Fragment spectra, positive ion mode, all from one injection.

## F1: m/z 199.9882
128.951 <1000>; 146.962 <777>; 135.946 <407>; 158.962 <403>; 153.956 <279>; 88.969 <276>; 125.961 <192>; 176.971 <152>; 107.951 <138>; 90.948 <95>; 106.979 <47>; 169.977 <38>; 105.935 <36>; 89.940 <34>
Likely inorganic or metal-containing ion. Estimated probability 0.80. Eluted at 13.5 min.

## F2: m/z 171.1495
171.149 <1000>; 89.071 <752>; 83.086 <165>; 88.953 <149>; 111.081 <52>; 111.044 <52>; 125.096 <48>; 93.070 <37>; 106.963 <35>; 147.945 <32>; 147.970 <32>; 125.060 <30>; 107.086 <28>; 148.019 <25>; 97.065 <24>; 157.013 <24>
Fragments with one fitting formula: 125.096 C8H13O+, 111.081 C7H11O+, 89.071 C3H9N2O+, 83.086 C6H11+. No confident formula. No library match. Eluted at 13.6 min.

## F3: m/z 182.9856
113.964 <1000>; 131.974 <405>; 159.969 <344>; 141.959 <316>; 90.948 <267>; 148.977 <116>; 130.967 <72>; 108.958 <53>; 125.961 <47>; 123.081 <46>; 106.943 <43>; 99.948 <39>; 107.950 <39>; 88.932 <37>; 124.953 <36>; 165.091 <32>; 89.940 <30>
Likely inorganic or metal-containing ion. Estimated probability 0.80. Eluted at 13.6 min.

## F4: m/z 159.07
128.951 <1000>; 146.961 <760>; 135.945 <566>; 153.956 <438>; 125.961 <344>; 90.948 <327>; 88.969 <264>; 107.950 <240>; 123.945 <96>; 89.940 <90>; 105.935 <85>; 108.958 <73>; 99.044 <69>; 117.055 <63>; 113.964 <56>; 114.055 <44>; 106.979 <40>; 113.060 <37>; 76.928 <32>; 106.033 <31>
Likely inorganic or metal-containing ion. Estimated probability 0.80. Eluted at 13.6 min.

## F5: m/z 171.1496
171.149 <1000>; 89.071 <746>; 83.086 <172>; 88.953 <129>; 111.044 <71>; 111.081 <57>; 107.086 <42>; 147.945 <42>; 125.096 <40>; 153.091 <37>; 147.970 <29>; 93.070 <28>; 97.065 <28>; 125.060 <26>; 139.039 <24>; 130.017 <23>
Fragments with one fitting formula: 125.096 C8H13O+, 111.081 C7H11O+, 89.071 C3H9N2O+, 83.086 C6H11+. No confident formula. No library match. Eluted at 13.7 min.

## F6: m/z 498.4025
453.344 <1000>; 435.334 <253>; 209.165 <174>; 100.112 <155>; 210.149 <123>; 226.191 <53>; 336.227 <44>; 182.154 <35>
Fragments with one fitting formula: 100.112 C6H14N+. No confident formula. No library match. Eluted at 13.7 min.

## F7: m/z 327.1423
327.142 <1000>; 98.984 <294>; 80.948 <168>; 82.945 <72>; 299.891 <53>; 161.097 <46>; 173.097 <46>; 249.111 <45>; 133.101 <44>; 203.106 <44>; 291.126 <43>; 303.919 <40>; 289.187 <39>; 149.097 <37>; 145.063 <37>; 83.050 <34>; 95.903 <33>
Fragments with one fitting formula: 133.101 C10H13+, 83.050 C5H7O+. No confident formula. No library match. Eluted at 13.7 min.

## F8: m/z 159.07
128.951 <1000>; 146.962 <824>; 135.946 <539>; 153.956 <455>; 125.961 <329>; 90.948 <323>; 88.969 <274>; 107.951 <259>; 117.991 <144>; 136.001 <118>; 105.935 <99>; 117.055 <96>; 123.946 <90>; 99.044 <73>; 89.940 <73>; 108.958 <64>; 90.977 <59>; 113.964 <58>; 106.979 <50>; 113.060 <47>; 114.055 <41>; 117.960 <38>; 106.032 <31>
Likely inorganic or metal-containing ion. Estimated probability 0.80. Eluted at 13.7 min.

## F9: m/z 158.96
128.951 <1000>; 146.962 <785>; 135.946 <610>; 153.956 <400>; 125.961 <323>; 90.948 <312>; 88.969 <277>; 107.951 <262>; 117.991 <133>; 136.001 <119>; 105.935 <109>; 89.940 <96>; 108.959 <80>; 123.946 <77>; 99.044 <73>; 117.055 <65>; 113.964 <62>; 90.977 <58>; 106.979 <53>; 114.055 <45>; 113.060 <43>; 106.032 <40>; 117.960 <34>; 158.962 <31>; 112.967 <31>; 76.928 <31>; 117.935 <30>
Likely inorganic or metal-containing ion. Estimated probability 0.80. Eluted at 13.7 min.

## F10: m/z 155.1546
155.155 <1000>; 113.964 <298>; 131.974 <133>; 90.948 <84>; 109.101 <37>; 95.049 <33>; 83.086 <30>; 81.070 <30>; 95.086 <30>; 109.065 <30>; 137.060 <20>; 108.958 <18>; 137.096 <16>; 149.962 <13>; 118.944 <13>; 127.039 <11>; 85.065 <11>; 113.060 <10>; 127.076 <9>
Fragments with one fitting formula: 109.101 C8H13+, 95.086 C7H11+, 83.086 C6H11+, 81.070 C6H9+. No confident formula. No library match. Eluted at 13.7 min.

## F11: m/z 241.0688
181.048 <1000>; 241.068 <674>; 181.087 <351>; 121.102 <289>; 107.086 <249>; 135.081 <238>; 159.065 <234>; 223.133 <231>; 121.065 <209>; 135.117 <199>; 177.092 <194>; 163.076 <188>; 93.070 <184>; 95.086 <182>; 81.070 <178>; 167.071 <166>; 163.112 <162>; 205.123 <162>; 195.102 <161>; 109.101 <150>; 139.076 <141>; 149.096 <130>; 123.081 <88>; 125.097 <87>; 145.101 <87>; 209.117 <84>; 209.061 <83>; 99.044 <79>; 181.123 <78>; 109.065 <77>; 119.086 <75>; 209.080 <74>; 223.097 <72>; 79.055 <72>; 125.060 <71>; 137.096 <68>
Fragments with one fitting formula: 125.060 C7H9O2+, 123.081 C8H11O+, 109.065 C7H9O+, 99.044 C5H7O2+, 93.070 C7H9+, 81.070 C6H9+, 79.055 C6H7+. No confident formula. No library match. Eluted at 13.7 min.

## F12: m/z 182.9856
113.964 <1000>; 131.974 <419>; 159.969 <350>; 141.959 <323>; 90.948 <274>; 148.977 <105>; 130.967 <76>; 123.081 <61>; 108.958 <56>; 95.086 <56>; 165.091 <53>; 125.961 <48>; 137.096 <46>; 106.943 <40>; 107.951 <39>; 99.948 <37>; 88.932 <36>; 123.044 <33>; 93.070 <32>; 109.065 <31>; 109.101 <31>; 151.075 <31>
Likely iron adduct ion: FeC5H7N2O2+. A better scan would help confirm this. Estimated probability 0.89. Eluted at 13.8 min.

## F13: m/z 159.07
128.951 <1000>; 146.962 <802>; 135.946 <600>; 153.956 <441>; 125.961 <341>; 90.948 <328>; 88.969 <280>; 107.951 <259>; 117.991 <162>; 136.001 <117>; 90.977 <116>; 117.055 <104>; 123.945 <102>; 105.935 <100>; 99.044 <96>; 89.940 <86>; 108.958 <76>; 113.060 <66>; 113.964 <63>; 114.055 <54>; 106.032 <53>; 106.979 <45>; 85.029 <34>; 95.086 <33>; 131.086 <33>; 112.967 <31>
Likely inorganic or metal-containing ion. Estimated probability 0.80. Eluted at 13.8 min.

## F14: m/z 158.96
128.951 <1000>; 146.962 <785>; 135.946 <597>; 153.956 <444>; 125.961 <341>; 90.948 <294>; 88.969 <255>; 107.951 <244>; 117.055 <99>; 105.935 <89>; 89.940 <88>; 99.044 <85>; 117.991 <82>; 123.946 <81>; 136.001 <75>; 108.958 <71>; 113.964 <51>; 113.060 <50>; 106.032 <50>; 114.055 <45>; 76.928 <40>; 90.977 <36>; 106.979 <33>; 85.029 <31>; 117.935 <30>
Likely inorganic or metal-containing ion. Estimated probability 0.80. Eluted at 13.8 min.

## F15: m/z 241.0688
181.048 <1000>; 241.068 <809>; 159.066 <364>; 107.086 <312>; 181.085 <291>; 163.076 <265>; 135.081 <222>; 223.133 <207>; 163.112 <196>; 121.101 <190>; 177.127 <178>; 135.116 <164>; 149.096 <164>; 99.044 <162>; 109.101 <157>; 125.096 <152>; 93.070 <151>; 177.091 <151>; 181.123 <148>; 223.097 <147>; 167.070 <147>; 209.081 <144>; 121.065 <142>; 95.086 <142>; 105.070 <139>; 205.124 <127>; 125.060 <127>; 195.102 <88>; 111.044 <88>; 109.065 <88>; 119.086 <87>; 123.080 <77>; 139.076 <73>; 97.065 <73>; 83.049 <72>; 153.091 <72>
Fragments with one fitting formula: 125.060 C7H9O2+, 111.044 C6H7O2+, 109.065 C7H9O+, 99.044 C5H7O2+, 97.065 C6H9O+, 95.086 C7H11+, 83.049 C5H7O+. No confident formula. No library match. Eluted at 13.8 min.

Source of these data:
Source given for the study: environmental samples
MS platform: Q Exactive
Material: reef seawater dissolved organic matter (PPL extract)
Setting: coral reef, Moorea
Extract: solid-phase extraction (PPL)
Project: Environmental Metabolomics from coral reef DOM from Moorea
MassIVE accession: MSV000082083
